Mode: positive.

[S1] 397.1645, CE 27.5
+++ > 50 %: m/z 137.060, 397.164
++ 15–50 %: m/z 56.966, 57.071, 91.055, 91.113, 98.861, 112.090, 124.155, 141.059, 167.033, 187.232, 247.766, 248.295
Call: Best ion formula, uncertain: C23H25O6+. (p = 0.70).
Fragment ions: m/z 57.071 C4H9+; m/z 91.055 C7H7+; m/z 137.060 C8H9O2+; m/z 167.033 C8H7O4+; m/z 397.164 precursor

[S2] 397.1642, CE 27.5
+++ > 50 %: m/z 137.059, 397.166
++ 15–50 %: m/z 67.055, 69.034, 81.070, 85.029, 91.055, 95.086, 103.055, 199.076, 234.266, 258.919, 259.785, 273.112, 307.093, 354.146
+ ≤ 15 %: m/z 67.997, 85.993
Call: Best ion formula, uncertain: C23H25O6+. (p = 0.78).
Fragment ions: m/z 67.055 C5H7+; m/z 69.034 C4H5O+; m/z 81.070 C6H9+; m/z 85.029 C4H5O2+; m/z 91.055 C7H7+; m/z 95.086 C7H11+; m/z 137.059 C8H9O2+; m/z 199.076 C13H11O2+ (loss of C10H14O4); m/z 273.112 C16H17O4+ (loss of C7H8O2); m/z 354.146 C21H22O5+•; m/z 397.166 precursor

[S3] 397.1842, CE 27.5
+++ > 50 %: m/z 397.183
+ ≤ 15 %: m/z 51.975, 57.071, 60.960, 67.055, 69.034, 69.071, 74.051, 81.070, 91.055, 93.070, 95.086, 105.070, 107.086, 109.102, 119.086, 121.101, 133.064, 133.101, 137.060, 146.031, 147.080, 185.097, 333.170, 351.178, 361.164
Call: Losses from the precursor: 2 H2O to 361.164, CH2O2 to 351.178. Fragments with one fitting formula: 137.060 C8H9O2+, 133.101 C10H13+, 121.101 C9H13+, 119.086 C9H11+, 107.086 C8H11+, 105.070 C8H9+, 95.086 C7H11+, 93.070 C7H9+, 91.055 C7H7+, 81.070 C6H9+.

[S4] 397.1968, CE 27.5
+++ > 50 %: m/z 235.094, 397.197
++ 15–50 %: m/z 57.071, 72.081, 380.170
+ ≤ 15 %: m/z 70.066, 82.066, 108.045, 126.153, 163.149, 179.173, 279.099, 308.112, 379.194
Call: Losses from the precursor: NH3 to 380.170. Fragments with one fitting formula: 163.149 C12H19+, 108.045 C6H6NO+, 72.081 C4H10N+.

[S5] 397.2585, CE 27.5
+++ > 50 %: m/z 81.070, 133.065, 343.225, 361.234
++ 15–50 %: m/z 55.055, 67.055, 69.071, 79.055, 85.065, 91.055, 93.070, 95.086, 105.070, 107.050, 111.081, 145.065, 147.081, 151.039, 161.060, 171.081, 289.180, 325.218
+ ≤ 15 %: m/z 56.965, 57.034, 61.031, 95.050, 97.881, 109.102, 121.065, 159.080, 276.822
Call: Ion C22H37O6+, likely [M+H]+ of C22H36O6; structure open. (p = 0.95).
Fragment ions: m/z 55.055 C4H7+; m/z 57.034 C3H5O+; m/z 67.055 C5H7+; m/z 69.071 C5H9+; m/z 79.055 C6H7+; m/z 81.070 C6H9+; m/z 85.065 C5H9O+; m/z 91.055 C7H7+; m/z 93.070 C7H9+; m/z 95.050 C6H7O+; m/z 95.086 C7H11+; m/z 105.070 C8H9+; m/z 107.050 C7H7O+; m/z 109.102 C8H13+; m/z 111.081 C7H11O+; m/z 121.065 C8H9O+; m/z 133.065 C9H9O+; m/z 145.065 C10H9O+; m/z 147.081 C10H11O+; m/z 151.039 C8H7O3+; m/z 159.080 C11H11O+; m/z 161.060 C10H9O2+; m/z 171.081 C12H11O+

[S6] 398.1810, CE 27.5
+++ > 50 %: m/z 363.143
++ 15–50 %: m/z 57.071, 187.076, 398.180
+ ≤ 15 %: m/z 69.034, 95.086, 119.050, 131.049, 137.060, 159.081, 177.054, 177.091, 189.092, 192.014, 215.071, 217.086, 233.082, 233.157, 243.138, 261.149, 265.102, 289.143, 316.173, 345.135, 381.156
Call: Best ion formula, uncertain: C19H28NO8+. (p = 0.79).
Fragment ions: m/z 57.071 C4H9+; m/z 69.034 C4H5O+; m/z 95.086 C7H11+; m/z 119.050 C8H7O+; m/z 131.049 C9H7O+; m/z 137.060 C8H9O2+; m/z 159.081 C11H11O+; m/z 177.054 C10H9O3+; m/z 177.091 C11H13O2+; m/z 187.076 C12H11O2+; m/z 189.092 C12H13O2+; m/z 192.014 C5H6NO7+; m/z 215.071 C13H11O3+ (loss of C6H17NO5); m/z 217.086 C13H13O3+ (loss of C6H15NO5); m/z 233.082 C13H13O4+ (loss of C6H15NO4); m/z 243.138 C16H19O2+ (loss of C3H9NO6); m/z 261.149 C16H21O3+ (loss of C3H7NO5); m/z 289.143 C17H21O4+ (loss of C2H7NO4); m/z 345.135 C19H21O6+ (loss of 2 H2O + NH3); m/z 363.143 C19H23O7+ (loss of H2O + NH3); m/z 381.156 C19H25O8+ (loss of NH3); m/z 398.180 precursor

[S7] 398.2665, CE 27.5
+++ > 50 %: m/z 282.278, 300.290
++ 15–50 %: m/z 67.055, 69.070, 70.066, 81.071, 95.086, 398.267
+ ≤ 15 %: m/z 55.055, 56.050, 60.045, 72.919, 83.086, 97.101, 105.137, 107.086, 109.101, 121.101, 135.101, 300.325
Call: Likely the lipid SPBP 18:0;O3 (C18H40NO6P, [M+H]+). (p = 0.79).
Fragment ions: m/z 55.055 C4H7+; m/z 56.050 C3H6N+; m/z 60.045 C2H6NO+; m/z 67.055 C5H7+; m/z 69.070 C5H9+; m/z 70.066 C4H8N+; m/z 81.071 C6H9+; m/z 83.086 C6H11+; m/z 95.086 C7H11+; m/z 97.101 C7H13+; m/z 107.086 C8H11+; m/z 109.101 C8H13+; m/z 121.101 C9H13+; m/z 300.290 C18H38NO2+ (loss of H3PO4); m/z 398.267 precursor

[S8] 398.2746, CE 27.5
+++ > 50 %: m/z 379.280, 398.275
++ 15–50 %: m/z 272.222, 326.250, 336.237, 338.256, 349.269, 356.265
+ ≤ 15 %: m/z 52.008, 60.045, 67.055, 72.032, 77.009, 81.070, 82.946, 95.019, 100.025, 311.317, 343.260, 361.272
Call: Losses from the precursor: C2H2O to 356.265. Fragments with one fitting formula: 81.070 C6H9+.

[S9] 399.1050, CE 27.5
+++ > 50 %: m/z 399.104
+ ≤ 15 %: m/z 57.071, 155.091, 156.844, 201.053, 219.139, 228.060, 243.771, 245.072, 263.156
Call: Best ion formula, uncertain: C19H20NaO8+.

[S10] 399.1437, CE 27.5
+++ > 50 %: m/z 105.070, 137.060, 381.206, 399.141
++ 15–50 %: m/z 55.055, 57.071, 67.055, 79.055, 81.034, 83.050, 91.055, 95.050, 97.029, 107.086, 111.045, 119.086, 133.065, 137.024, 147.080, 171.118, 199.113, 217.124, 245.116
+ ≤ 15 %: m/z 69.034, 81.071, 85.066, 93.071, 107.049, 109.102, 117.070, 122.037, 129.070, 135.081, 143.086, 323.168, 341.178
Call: Fragments with one fitting formula: 143.086 C11H11+, 135.081 C9H11O+, 133.065 C9H9O+, 129.070 C10H9+, 119.086 C9H11+, 117.070 C9H9+, 111.045 C6H7O2+, 107.086 C8H11+, 107.049 C7H7O+, 105.070 C8H9+, 97.029 C5H5O2+, 93.071 C7H9+, 91.055 C7H7+.

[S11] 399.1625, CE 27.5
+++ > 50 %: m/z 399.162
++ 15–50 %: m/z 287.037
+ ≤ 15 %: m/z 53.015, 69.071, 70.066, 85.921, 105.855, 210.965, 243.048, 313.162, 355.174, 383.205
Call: Losses from the precursor: CO2 to 355.174, C3H2O3 to 313.162.

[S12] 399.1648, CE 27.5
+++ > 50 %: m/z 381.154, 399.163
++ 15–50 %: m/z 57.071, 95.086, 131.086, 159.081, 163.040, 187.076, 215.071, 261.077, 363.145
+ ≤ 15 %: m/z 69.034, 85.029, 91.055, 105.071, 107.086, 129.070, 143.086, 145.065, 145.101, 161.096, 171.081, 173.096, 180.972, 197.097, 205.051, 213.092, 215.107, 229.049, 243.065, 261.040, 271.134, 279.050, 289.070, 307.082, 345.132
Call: Losses from the precursor: H2O to 381.154, 2 H2O to 363.145. Fragments with one fitting formula: 145.101 C11H13+, 143.086 C11H11+, 131.086 C10H11+, 129.070 C10H9+, 107.086 C8H11+.

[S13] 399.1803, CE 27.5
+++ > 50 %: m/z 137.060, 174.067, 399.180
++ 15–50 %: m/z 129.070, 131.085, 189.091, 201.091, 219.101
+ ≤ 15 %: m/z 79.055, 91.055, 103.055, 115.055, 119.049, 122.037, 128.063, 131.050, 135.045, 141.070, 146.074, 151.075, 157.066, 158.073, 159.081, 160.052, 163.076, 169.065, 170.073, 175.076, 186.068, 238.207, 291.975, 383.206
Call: Ion C23H27O6+, likely [M+H]+ of C23H26O6; structure open. (p = 0.74).
Fragment ions: m/z 91.055 C7H7+; m/z 103.055 C8H7+; m/z 129.070 C10H9+; m/z 131.050 C9H7O+; m/z 131.085 C10H11+; m/z 137.060 C8H9O2+; m/z 141.070 C11H9+; m/z 151.075 C9H11O2+; m/z 157.066 C11H9O+; m/z 159.081 C11H11O+; m/z 163.076 C10H11O2+; m/z 169.065 C12H9O+; m/z 174.067 C11H10O2+•; m/z 175.076 C11H11O2+; m/z 189.091 C12H13O2+; m/z 201.091 C13H13O2+ (loss of C10H14O4); m/z 219.101 C13H15O3+ (loss of C10H12O3); m/z 399.180 precursor

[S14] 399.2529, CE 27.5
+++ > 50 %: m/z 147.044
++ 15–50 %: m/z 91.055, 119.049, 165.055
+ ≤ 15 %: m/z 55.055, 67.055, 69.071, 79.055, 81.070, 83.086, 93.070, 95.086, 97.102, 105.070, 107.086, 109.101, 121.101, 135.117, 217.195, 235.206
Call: Ion C25H35O4+, likely [M+H]+ of C25H34O4; structure open. Class: Cinnamic acids and derivatives. (p = 0.74).
Fragment ions: m/z 67.055 C5H7+; m/z 69.071 C5H9+; m/z 79.055 C6H7+; m/z 81.070 C6H9+; m/z 91.055 C7H7+; m/z 93.070 C7H9+; m/z 95.086 C7H11+; m/z 107.086 C8H11+; m/z 109.101 C8H13+; m/z 119.049 C8H7O+; m/z 121.101 C9H13+; m/z 135.117 C10H15+; m/z 147.044 C9H7O2+; m/z 165.055 C9H9O3+; m/z 235.206 C16H27O+ (loss of C9H8O3)

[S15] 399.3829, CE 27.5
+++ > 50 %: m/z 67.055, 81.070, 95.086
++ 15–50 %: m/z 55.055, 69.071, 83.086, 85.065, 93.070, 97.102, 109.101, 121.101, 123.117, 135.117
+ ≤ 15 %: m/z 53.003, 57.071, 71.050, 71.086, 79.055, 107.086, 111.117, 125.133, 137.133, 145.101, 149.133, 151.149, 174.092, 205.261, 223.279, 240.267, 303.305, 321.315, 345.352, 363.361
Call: Ion C25H51O3+, likely [M+H]+ of C25H50O3; structure open. (p = 0.85).
Fragment ions: m/z 55.055 C4H7+; m/z 57.071 C4H9+; m/z 67.055 C5H7+; m/z 69.071 C5H9+; m/z 71.050 C4H7O+; m/z 71.086 C5H11+; m/z 79.055 C6H7+; m/z 81.070 C6H9+; m/z 83.086 C6H11+; m/z 85.065 C5H9O+; m/z 93.070 C7H9+; m/z 95.086 C7H11+; m/z 97.102 C7H13+; m/z 107.086 C8H11+; m/z 109.101 C8H13+; m/z 111.117 C8H15+; m/z 121.101 C9H13+; m/z 123.117 C9H15+; m/z 135.117 C10H15+; m/z 137.133 C10H17+; m/z 149.133 C11H17+; m/z 151.149 C11H19+; m/z 303.305 C22H39+ (loss of C3H12O3); m/z 321.315 C22H41O+ (loss of C3H10O2); m/z 345.352 C25H45+ (loss of 3 H2O)

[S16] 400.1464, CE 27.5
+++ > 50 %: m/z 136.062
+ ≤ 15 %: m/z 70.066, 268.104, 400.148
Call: [M+H]+ of C15H21N5O8; a weak lead is Nc1ncnc2c1ncn2C1OC(COC2OC(CO)C(O)C2O)C(O)C1O or something close to it. Class: Purine nucleosides. (p = 0.51).
Fragment ions: m/z 136.062 C5H6N5+; m/z 400.148 precursor
Chance of each structure for C15H21N5O8 [M+H]+: Nc1ncnc2c1ncn2C1OC(COC2OC(CO)C(O)C2O)C(O)C1O 34%; Nc1ncnc2c1ncn2C1OC(CO)C(OC2OC(CO)C(O)C2O)C1O 18%; Nc1ncnc2c1ncn2C1OC(CO)C(O)C1OC1OC(CO)C(O)C1O 11%; Nc1ncnc2c1ncn2C1OC(COC2OCC(O)C(O)C2O)C(O)C1O 4%; OCC1OC(Nc2ncnc3c2ncn3C2OC(CO)C(O)C2O)C(O)C1O 4%; other 29%

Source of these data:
Organism listed for the study: Ginkgo biloba
Mass spectrometer: Q Exactive
Dataset: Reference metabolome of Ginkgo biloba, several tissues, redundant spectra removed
